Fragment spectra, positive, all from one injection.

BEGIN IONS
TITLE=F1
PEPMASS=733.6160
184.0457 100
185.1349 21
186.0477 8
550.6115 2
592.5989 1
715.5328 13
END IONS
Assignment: Tentative composition C41H84N2O6P+. The selected precursor is its M+2 isotope peak. RT 1237 s.

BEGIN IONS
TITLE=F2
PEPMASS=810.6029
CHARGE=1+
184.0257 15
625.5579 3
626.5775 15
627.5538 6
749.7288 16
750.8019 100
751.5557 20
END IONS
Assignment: Tentative composition C46H85NO8P+. Much of the strong signal is not assigned to this ion. RT 1252 s.

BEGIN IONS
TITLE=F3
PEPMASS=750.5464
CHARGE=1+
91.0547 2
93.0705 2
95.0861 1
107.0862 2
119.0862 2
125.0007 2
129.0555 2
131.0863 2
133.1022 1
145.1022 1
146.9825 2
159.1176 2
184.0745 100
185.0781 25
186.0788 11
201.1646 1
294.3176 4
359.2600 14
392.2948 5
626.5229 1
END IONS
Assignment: Tentative composition C43H77NO7P+. RT 1261 s.
Peak assignments: m/z 184.0745 C5H15NO4P+; m/z 294.3176 C20H40N+; m/z 359.2600 C23H35O3+; m/z 392.2948 C20H43NO4P+

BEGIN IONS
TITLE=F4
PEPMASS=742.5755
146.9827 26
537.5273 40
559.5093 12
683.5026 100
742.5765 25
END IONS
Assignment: Tentative composition C40H82NNaO7P+. Likely class: Glycerophospholipids. RT 1298 s.
Peak assignments: m/z 146.9827 C2H5NaO4P+; m/z 537.5273 C35H69O3+; m/z 559.5093 C35H68NaO3+; m/z 683.5026 C37H73NaO7P+ loss of C3H9N; m/z 742.5765 precursor

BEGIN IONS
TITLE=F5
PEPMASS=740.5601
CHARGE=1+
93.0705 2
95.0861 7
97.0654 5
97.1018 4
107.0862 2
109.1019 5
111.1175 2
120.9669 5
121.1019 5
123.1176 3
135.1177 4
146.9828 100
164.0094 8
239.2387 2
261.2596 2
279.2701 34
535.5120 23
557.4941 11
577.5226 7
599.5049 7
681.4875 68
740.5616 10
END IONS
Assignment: Ion C40H80NNaO7P+, likely [M+Na]+ of C40H80NO7P; structure open. Likely class: Glycerophospholipids. RT 1285 s.
Peak assignments: m/z 95.0861 C7H11+; m/z 97.0654 C6H9O+; m/z 109.1019 C8H13+; m/z 121.1019 C9H13+; m/z 135.1177 C10H15+; m/z 146.9828 C2H5NaO4P+; m/z 164.0094 C2H8NNaO4P+; m/z 279.2701 C19H35O+; m/z 535.5120 C35H67O3+; m/z 577.5226 C37H69O4+; m/z 681.4875 C37H71NaO7P+ loss of C3H9N; m/z 740.5616 precursor

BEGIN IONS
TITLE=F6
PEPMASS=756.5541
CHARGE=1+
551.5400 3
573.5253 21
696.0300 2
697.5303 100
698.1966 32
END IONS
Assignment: Tentative composition C40H80NNaO8P+. This scan alone may not settle the call. Much of the strong signal is not assigned to this ion. RT 1226 s.

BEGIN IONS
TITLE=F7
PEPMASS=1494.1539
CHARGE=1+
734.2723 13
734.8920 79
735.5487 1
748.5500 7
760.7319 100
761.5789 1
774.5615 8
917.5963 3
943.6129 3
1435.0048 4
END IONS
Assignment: Tentative composition C80H164N2NaO16P2+. This ion alone may not settle the call. Much of the strong signal is not assigned to this ion. RT 1231 s.

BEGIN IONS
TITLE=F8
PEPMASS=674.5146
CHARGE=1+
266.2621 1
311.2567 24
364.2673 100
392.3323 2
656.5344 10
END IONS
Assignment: Tentative composition C37H73NO7P+. RT 1223 s.

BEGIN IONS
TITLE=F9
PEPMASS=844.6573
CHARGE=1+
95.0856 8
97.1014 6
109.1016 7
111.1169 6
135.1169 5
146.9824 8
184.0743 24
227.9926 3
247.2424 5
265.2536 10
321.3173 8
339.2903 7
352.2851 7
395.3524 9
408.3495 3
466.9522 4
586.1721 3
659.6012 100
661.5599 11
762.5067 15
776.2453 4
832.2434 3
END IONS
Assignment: Small ions: 111.1169 C8H15+, 109.1016 C8H13+, 97.1014 C7H13+, 95.0856 C7H11+. RT 1259 s.

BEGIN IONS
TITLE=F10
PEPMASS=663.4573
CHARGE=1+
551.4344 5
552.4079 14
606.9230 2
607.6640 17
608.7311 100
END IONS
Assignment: The ion is C42H64O4P+. This scan alone may not settle the call. Much of the strong signal is not assigned to this ion. RT 1284 s.

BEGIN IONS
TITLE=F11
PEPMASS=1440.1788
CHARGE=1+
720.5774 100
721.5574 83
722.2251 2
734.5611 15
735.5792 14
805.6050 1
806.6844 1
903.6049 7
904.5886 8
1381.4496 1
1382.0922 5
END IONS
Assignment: Tentative composition C80H165N2O14P2+. This ion alone may not settle the call. Much of the strong signal is not assigned to this ion. RT 1300 s.

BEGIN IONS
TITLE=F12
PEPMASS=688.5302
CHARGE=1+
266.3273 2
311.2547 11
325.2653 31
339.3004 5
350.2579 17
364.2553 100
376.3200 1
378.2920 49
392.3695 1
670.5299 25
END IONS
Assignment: Tentative composition C38H75NO7P+. This scan alone may not settle the call. RT 1275 s.

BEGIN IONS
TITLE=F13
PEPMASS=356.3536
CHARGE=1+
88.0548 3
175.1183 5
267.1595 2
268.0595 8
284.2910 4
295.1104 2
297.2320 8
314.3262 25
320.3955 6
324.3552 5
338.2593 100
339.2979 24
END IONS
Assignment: Tentative composition C22H46NO2+. Much of the strong signal is not assigned to this ion. RT 1289 s.

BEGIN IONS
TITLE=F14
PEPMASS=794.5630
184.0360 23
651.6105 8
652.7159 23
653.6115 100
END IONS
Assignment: Tentative composition C45H79NO8P+. The selected precursor is its M+2 isotope peak. RT 1250 s.

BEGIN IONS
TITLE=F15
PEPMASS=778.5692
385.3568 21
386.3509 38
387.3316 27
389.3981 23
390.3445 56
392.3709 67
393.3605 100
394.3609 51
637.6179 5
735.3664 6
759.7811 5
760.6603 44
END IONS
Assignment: Tentative composition C45H79NO7P+. The selected precursor is its M+2 isotope peak. RT 1302 s.

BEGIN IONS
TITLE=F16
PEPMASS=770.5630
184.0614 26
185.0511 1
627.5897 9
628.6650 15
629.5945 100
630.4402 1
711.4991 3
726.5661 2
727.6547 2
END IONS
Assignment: Tentative composition C43H79NO8P+. The selected precursor is its M+2 isotope peak. RT 1275 s.

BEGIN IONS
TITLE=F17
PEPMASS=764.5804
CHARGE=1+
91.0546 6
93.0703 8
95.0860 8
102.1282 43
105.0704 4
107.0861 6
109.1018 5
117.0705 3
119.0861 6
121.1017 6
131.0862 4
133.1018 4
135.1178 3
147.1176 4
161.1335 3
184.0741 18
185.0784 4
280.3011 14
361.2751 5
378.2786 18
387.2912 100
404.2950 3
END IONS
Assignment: Small ions: 121.1017 C9H13+, 119.0861 C9H11+, 109.1018 C8H13+, 107.0861 C8H11+, 102.1282 C6H16N+, 95.0860 C7H11+, 93.0703 C7H9+, 91.0546 C7H7+. RT 1284 s.

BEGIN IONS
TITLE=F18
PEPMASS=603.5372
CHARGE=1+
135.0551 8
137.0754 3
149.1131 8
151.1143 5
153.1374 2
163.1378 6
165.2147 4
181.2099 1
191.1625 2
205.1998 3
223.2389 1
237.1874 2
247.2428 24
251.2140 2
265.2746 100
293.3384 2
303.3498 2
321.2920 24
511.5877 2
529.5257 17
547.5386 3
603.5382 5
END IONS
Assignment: The ion is C39H71O4+. This scan alone may not settle the call. Much of the strong signal is not assigned to this ion. RT 1269 s.

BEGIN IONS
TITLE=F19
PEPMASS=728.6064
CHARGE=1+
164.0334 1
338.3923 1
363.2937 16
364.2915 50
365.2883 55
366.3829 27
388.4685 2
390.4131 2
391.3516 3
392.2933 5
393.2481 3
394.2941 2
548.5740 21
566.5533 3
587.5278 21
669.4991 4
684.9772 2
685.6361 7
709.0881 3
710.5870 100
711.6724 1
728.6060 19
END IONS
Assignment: Tentative composition C42H82NO8+. RT 1276 s.

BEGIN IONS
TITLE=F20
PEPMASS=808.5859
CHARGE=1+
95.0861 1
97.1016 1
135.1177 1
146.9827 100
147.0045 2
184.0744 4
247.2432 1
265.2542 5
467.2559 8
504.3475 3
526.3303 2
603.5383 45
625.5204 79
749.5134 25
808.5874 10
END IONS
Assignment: The ion is C44H84NNaO8P+. Likely class: Glycerophospholipids. RT 1255 s.
Peak assignments: m/z 146.9827 C2H5NaO4P+; m/z 265.2542 C18H33O+; m/z 467.2559 C23H41NaO6P+; m/z 603.5383 C39H71O4+; m/z 749.5134 C41H75NaO8P+ loss of C3H9N; m/z 808.5874 precursor

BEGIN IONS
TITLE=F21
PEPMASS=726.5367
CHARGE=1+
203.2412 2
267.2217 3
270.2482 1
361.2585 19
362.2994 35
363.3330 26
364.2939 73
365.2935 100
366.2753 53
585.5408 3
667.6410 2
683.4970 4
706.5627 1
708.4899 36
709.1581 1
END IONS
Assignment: Tentative composition C41H75NO7P+. The selected precursor is its M+2 isotope peak. RT 1223 s.

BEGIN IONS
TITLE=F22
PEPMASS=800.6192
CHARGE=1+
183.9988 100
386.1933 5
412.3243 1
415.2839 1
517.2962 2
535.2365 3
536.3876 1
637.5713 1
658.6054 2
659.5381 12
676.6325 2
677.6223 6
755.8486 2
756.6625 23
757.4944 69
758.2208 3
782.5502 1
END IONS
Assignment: The ion is C45H87NO8P+. This scan alone may not settle the call. RT 1308 s.

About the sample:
Species: Homo sapiens
Mass spectrometer: LTQ Orbitrap Velos
Study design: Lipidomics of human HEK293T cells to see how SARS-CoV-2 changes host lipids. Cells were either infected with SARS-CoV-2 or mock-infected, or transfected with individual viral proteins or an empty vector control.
Sample: treatment: viral protein M plasmid; strain: HEK293T; material: cells; time: 48 h
Title: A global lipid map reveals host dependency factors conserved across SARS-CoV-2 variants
